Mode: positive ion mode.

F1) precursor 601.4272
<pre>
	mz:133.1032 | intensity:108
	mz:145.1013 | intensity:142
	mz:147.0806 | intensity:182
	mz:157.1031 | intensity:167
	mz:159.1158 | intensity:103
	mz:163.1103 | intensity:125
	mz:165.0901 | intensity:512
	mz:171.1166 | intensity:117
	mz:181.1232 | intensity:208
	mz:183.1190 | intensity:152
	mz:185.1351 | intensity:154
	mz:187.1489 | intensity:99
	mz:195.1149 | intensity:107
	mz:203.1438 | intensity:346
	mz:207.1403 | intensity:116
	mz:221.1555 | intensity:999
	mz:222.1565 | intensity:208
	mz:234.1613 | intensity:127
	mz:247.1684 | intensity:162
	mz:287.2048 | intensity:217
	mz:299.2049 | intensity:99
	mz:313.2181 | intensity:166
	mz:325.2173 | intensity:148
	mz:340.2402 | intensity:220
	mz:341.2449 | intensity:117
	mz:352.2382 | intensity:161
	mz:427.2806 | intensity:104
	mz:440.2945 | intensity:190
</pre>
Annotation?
Tentative composition C40H57O4+. tR 12.8 min.

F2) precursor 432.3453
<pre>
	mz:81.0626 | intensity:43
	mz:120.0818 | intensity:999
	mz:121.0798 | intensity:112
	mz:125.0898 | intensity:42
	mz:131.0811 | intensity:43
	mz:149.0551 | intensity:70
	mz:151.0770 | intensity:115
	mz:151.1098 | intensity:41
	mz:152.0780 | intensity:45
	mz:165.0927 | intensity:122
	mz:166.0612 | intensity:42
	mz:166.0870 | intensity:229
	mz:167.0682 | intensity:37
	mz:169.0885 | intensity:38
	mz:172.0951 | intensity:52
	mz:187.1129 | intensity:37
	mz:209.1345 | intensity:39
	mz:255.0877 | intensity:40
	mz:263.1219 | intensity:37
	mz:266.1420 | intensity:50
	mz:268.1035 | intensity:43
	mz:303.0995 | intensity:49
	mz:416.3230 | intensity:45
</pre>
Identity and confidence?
Small ions: 166.0870 C9H12NO2+. tR 12.9 min.

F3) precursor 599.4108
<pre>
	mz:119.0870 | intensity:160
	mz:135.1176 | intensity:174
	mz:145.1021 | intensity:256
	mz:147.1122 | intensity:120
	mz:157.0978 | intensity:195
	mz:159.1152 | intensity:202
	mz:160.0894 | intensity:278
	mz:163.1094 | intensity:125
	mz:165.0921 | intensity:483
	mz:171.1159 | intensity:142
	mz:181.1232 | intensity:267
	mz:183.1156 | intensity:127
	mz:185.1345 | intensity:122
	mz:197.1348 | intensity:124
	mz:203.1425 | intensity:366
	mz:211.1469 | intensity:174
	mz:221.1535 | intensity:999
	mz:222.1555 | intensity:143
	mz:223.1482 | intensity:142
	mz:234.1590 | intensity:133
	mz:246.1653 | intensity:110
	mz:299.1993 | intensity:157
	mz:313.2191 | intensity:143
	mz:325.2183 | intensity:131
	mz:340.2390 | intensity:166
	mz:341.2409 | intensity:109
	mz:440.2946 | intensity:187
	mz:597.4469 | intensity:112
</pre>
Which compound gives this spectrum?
Tentative composition C40H55O4+. Confidence 0.54. tR 12.9 min.
Peak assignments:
- 135.1176: C10H15+
- 145.1021: C11H13+
- 160.0894: C11H12O+•
- 165.0921: C10H13O2+
- 181.1232: C11H17O2+
- 203.1425: C14H19O+
- 221.1535: C14H21O2+
- 223.1482: C17H19+
- 299.1993: C20H27O2+
- 325.2183: C22H29O2+
- 340.2390: C23H32O2+•
- 440.2946: C28H40O4+•

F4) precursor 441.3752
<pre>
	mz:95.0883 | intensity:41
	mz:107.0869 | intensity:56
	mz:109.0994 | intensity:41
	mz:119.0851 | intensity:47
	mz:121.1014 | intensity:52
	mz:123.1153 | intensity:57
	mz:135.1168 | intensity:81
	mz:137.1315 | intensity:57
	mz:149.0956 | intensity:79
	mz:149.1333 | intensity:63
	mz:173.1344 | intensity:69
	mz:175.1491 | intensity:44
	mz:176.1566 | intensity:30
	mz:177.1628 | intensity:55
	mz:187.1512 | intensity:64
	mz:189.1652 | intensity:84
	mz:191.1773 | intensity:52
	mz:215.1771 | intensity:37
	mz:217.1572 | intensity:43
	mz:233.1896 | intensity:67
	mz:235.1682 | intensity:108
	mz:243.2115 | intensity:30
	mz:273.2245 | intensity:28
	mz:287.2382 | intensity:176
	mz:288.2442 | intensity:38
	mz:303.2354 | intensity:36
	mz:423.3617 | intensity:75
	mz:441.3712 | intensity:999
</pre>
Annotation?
Ion formula C30H49O2+; adduct and structure open. This scan alone may not settle the call. tR 12.9 min.

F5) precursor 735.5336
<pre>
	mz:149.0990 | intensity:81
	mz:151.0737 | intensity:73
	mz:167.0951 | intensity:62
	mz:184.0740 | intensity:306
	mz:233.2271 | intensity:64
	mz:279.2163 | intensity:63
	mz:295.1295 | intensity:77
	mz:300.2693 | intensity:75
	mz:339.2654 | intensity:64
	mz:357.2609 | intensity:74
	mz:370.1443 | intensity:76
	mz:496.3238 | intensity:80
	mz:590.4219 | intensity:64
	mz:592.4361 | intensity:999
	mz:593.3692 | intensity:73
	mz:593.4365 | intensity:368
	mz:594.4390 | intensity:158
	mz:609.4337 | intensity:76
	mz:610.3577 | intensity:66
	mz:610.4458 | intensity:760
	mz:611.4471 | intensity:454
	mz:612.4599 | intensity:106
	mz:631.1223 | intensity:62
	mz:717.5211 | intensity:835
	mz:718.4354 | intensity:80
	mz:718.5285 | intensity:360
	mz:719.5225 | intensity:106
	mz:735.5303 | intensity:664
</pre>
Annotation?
Losses from the precursor: H2O to 717.5211. Ranked ion formulas (unconfirmed): C45H71N2O6+ (score 0.70, explains 81%). If right, neutral C45H70N2O6, [M+H]+. If C45H71N2O6+: peaks explained: 717.5211 C45H69N2O5+, 612.4599 C38H62NO5+, 611.4471 C42H59O3+, 610.4458 C38H60NO5+, 609.4337 C42H57O3+, 592.4361 C38H58NO4+, 590.4219 C38H56NO4+, 370.1443 C24H20NO3+, 339.2654 C19H35N2O3+, 300.2693 C21H34N+, 295.1295 C14H19N2O5+, 279.2163 C14H31O5+, 233.2271 C17H29+. tR 12.9 min.

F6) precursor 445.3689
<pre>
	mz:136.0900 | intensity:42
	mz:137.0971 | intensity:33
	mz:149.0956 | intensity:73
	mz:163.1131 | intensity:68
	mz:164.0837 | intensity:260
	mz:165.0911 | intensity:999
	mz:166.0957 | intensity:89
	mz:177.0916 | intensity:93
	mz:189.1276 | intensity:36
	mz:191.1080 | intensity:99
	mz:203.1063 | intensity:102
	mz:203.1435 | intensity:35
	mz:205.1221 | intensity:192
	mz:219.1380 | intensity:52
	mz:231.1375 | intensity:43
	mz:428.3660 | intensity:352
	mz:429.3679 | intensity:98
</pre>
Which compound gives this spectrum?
Likely formula C29H48O3 ([M+H]+, ion C29H49O3+). Likely class: Prenol lipids. Confidence 0.86. tR 13.0 min.
Possible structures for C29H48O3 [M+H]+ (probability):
- Cc1c(C)c2c(c(C)c1O)CC(=O)C(C)(CCCC(C)CCCC(C)CCCC(C)C)O2 0.17
- Cc1c(C)c2c(c(C)c1O)CCC(C)(CCCC(C)CCCC(C)CCCC1(C)CO1)O2 (in silico) 0.06
- other 0.77
Peak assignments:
- 149.0956: C10H13O+
- 164.0837: C10H12O2+•
- 165.0911: C10H13O2+
- 177.0916: C11H13O2+
- 203.1063: C13H15O2+
- 205.1221: C13H17O2+
- 219.1380: C14H19O2+
- 231.1375: C15H19O2+
- 428.3660: C29H48O2+•

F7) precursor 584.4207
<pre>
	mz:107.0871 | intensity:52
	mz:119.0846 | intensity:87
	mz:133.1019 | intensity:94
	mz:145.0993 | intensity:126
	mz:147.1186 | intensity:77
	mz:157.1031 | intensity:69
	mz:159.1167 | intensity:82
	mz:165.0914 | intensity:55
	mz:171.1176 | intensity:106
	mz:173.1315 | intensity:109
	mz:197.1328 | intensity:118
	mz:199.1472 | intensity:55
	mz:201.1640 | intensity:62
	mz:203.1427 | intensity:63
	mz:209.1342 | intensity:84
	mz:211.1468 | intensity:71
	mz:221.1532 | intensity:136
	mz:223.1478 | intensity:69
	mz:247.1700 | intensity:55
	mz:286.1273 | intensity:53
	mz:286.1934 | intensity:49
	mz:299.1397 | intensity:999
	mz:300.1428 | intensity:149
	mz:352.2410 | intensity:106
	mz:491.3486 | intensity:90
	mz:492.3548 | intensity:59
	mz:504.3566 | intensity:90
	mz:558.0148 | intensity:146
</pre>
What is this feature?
Tentative composition C32H58NO8+. This scan alone may not settle the call. Much of the strong signal is not assigned to this ion. tR 13.0 min.

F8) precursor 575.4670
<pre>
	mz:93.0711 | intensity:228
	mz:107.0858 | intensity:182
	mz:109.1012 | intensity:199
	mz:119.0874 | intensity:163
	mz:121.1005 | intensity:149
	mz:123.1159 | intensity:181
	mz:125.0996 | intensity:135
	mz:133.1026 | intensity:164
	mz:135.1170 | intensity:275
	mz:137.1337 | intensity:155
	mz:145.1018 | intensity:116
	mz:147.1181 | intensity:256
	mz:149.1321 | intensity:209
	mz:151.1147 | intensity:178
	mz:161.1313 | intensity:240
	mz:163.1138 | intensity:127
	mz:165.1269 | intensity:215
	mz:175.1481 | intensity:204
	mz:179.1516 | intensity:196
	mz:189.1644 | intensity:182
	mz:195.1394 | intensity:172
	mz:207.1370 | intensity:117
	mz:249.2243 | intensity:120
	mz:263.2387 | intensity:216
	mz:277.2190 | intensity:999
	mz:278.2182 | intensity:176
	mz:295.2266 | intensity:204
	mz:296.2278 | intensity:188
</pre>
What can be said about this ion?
Ion formula C36H63O5+; adduct and structure open. This scan alone may not settle the call. tR 13.1 min.

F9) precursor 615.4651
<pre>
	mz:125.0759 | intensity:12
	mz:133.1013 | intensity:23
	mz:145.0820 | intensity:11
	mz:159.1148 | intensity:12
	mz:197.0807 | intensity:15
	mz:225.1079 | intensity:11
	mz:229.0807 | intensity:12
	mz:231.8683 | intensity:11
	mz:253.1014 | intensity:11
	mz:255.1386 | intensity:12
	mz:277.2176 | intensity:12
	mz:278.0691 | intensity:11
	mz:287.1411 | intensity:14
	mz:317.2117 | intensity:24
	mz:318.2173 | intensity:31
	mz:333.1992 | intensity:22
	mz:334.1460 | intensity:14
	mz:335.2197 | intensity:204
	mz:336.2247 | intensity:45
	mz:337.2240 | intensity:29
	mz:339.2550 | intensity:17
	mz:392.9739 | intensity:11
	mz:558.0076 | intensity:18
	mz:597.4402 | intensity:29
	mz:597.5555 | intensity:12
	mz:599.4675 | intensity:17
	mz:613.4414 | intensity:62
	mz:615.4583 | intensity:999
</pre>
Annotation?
Likely formula C36H64O6 ([M+Na]+, ion C36H64NaO6+). This scan alone may not settle the call. Confidence 0.78. tR 13.1 min.
Peak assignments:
- 133.1013: C10H13+
- 197.0807: C10H13O4+
- 255.1386: C17H19O2+
- 277.2176: C18H29O2+
- 317.2117: C20H29O3+
- 335.2197: C18H32NaO4+
- 339.2550: C20H35O4+
- 615.4583: C36H64NaO6+ (precursor)

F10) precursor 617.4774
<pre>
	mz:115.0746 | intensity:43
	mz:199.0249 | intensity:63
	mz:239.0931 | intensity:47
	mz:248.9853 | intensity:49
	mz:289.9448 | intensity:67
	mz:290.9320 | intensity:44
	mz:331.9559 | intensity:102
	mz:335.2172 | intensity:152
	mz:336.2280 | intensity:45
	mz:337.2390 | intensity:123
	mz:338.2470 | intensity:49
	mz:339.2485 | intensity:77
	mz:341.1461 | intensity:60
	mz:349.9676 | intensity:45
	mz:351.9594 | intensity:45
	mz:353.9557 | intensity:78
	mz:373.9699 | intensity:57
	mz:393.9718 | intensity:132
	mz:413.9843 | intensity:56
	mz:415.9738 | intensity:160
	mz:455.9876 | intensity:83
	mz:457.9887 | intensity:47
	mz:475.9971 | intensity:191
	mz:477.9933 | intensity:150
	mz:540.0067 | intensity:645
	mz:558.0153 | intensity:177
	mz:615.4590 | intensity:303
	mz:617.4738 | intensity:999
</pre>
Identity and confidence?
Tentative composition C36H66NaO6+. This scan alone may not settle the call. tR 13.2 min.

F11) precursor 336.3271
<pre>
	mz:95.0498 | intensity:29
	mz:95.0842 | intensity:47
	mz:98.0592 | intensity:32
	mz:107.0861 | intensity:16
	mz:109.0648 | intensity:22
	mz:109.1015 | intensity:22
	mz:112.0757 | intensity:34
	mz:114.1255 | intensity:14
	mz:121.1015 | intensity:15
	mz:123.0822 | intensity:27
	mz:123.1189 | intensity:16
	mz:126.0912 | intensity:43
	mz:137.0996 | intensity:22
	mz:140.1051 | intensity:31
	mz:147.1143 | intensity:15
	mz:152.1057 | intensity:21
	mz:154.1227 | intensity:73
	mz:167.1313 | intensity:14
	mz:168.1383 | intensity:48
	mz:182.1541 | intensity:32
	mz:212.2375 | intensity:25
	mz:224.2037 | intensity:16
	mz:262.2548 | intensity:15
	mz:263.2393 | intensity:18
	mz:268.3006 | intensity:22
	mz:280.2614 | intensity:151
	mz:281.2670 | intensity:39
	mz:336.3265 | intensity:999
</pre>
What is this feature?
Ion formula C22H42NO+; adduct and structure open. This scan alone may not settle the call. Confidence 0.96. tR 13.2 min.
Peak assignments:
- 95.0498: C6H7O+
- 98.0592: C5H8NO+
- 107.0861: C8H11+
- 109.0648: C7H9O+
- 109.1015: C8H13+
- 112.0757: C6H10NO+
- 121.1015: C9H13+
- 126.0912: C7H12NO+
- 154.1227: C9H16NO+
- 168.1383: C10H18NO+
- 182.1541: C11H20NO+
- 212.2375: C14H30N+
- 268.3006: C18H38N+ loss of C4H4O
- 336.3265: C22H42NO+ (precursor)

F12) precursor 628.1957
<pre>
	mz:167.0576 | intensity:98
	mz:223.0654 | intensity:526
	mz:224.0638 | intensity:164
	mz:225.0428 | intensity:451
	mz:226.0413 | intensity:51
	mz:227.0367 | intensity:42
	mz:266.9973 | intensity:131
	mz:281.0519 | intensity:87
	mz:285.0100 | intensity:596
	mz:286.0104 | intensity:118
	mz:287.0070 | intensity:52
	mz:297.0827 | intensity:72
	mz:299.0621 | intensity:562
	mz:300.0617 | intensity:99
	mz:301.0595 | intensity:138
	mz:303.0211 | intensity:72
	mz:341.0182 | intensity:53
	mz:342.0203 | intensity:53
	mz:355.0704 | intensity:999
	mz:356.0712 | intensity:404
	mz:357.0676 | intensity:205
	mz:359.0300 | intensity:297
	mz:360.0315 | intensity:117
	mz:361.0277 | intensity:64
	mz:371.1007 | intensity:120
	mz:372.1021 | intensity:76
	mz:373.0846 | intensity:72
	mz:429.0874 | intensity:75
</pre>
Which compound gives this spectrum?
Reads as siloxane background ion. Confidence 0.95. tR 13.2 min.

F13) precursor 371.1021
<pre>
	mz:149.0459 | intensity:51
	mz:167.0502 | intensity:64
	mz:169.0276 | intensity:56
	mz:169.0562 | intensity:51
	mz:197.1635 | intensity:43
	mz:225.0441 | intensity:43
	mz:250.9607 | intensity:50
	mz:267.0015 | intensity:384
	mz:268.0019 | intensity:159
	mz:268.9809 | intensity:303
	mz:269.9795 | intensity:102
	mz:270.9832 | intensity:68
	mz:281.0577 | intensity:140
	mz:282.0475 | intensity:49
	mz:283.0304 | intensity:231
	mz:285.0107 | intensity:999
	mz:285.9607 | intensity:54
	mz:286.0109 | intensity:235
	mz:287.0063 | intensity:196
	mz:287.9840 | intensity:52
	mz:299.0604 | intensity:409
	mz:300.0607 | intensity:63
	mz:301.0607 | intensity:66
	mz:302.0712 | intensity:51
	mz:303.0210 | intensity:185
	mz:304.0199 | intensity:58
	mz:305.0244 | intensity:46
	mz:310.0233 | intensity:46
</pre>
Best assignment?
Reads as siloxane background ion. Confidence 0.95. tR 13.2 min.

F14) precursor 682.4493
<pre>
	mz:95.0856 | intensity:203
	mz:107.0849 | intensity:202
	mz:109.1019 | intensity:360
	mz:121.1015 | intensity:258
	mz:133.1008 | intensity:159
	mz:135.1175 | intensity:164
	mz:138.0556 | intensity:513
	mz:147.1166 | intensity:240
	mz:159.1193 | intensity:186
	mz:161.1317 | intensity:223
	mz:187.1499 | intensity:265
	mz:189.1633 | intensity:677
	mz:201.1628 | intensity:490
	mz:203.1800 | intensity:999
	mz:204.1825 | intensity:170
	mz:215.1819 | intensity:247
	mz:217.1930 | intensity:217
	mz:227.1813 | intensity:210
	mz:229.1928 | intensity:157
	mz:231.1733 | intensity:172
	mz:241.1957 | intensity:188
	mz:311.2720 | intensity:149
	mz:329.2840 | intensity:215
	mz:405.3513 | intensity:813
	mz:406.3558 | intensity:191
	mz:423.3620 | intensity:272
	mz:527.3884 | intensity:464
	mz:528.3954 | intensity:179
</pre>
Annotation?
[M+H]+ of C44H59NO5; a weak lead is 7-Epizucchini factor A, CC1(COC(=O)c2ccccc2)CCC2(C)CCC3(C)C4=C(CCC3(C)C2C1)C1(C)CCC(OC(=O)c2ccc(N)cc2)C(C)(C)C1CC4O or something close to it. Confidence 0.51. tR 13.2 min.
Possible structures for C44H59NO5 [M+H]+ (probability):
- 7-Epizucchini factor A, CC1(COC(=O)c2ccccc2)CCC2(C)CCC3(C)C4=C(CCC3(C)C2C1)C1(C)CCC(OC(=O)c2ccc(N)cc2)C(C)(C)C1CC4O 0.30
- other 0.70
Peak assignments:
- 95.0856: C7H11+
- 107.0849: C8H11+
- 109.1019: C8H13+
- 121.1015: C9H13+
- 133.1008: C10H13+
- 135.1175: C10H15+
- 138.0556: C7H8NO2+
- 147.1166: C11H15+
- 161.1317: C12H17+
- 189.1633: C14H21+
- 203.1800: C15H23+
- 241.1957: C18H25+
- 329.2840: C23H37O+
- 405.3513: C30H45+
- 423.3620: C30H47O+
- 527.3884: C37H51O2+
- 528.3954: C37H52O2+•

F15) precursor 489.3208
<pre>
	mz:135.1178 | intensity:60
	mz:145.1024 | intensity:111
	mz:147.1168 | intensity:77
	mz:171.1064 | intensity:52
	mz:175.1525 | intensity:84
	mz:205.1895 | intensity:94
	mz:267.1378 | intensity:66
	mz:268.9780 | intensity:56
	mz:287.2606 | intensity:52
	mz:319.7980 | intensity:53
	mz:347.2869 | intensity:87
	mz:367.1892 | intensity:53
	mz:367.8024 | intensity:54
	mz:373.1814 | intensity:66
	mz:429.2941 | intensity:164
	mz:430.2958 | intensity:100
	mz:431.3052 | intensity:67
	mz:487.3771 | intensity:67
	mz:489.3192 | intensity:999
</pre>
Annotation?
Tentative composition C27H46NaO6+. This scan alone may not settle the call. tR 13.3 min.

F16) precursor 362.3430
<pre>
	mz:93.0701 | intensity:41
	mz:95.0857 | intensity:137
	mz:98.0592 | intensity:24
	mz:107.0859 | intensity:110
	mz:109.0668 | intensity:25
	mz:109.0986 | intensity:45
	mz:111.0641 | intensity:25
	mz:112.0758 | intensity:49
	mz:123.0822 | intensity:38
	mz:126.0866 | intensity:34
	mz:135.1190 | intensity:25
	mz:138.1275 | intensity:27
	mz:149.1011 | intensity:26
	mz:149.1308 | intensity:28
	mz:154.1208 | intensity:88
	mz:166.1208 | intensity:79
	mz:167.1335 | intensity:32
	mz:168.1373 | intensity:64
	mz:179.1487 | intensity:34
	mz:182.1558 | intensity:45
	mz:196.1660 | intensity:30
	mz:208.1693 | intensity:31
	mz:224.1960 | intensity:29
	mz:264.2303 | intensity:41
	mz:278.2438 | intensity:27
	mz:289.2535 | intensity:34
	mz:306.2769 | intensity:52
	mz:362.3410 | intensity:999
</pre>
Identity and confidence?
Tentatively the lipid FA 20:3 amide of isobutylamine (C24H43NO, [M+H]+). tR 13.4 min.

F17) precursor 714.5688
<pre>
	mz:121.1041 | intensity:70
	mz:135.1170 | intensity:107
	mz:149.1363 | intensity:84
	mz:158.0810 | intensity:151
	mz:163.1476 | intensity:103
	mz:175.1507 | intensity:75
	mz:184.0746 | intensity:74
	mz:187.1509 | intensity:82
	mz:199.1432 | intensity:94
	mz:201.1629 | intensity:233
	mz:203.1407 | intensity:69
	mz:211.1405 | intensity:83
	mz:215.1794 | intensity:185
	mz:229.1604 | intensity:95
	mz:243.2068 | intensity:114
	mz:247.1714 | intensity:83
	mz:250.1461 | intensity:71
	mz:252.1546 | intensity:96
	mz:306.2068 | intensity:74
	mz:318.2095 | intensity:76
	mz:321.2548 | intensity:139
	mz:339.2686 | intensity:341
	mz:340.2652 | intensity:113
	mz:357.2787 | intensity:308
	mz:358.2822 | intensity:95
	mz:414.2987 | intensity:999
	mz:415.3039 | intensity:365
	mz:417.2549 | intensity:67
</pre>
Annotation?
Likely formula C44H75NO6 ([M+H]+, ion C44H76NO6+). Confidence 0.86. tR 13.4 min.
Possible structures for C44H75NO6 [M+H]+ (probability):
- CCCCCCCCC=CCCCCCCCC(=O)OC1CCC2(C)C(CCC3C2CC(O)C2(C)C(C(C)CCC(=O)NCC(=O)O)CCC32)C1 (in silico) 0.14
- other 0.86
Peak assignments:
- 135.1170: C10H15+
- 158.0810: C7H12NO3+
- 163.1476: C12H19+
- 201.1629: C15H21+
- 215.1794: C16H23+
- 306.2068: C18H28NO3+
- 339.2686: C24H35O+
- 340.2652: C23H34NO+
- 357.2787: C24H37O2+

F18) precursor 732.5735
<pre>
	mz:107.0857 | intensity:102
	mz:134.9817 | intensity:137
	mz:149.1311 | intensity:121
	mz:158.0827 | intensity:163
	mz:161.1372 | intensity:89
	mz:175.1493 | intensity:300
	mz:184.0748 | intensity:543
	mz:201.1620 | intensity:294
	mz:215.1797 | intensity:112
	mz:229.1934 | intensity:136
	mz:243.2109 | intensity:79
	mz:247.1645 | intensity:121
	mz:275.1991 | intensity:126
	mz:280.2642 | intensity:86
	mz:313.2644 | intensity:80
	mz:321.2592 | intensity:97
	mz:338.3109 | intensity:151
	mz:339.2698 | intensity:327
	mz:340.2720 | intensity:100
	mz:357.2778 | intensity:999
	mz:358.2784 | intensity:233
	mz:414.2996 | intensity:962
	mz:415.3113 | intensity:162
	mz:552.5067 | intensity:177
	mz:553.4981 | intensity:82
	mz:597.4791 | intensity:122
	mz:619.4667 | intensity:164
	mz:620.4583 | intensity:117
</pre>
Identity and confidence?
Losses from the precursor: C6H12O6 to 552.5067. Small ions: 107.0857 C8H11+. tR 13.4 min.

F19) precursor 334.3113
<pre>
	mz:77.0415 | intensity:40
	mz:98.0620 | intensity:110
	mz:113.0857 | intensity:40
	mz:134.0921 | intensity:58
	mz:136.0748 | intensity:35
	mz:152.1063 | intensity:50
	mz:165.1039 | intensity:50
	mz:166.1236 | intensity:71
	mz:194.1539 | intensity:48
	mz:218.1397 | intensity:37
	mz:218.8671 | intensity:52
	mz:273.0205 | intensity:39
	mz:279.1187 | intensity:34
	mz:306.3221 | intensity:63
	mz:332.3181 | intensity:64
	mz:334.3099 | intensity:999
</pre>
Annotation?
Tentative composition C22H40NO+. tR 13.4 min.

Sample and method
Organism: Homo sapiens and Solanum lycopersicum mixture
MS platform: maXis
Sample: serum percent: 20; extract: 70/30 methanol/water, SPE Oasis HLB; material: mixture of human serum (NIST SRM 1950), human fecal extracts and tomato seedling extract
Dataset: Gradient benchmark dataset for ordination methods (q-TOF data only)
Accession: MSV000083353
